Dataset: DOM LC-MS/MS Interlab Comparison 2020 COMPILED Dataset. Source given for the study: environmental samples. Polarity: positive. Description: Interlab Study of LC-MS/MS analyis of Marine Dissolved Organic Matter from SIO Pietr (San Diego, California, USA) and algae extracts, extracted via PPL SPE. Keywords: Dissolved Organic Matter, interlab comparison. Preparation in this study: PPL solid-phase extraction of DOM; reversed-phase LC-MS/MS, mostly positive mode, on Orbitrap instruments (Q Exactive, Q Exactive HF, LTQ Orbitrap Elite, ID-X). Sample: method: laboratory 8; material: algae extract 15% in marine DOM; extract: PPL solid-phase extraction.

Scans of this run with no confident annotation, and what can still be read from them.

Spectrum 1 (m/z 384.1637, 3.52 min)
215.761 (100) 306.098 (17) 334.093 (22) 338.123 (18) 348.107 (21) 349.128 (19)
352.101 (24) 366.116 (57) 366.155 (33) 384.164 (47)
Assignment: Losses from the precursor: H2O + NH3 to 349.128, C2H6O to 338.123.

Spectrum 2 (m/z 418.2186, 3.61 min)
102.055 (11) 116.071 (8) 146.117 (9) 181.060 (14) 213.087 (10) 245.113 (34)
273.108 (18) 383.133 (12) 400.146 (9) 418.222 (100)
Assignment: Fragments with one fitting formula: 116.071 C5H10NO2+, 102.055 C4H8NO2+.

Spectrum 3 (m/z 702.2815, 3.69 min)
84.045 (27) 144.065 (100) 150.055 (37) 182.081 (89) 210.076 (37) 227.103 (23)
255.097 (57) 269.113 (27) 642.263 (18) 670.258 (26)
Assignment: Tentative composition C29H44N5O15+.
Annotated peaks: 670.258 C28H40N5O14+ loss of CH4O; 642.263 C27H40N5O13+ loss of C2H4O2; 269.113 C12H17N2O5+; 255.097 C11H15N2O5+; 227.103 C10H15N2O4+; 210.076 C10H12NO4+; 182.081 C9H12NO3+; 150.055 C8H8NO2+; 144.065 C6H10NO3+; 84.045 C4H6NO+
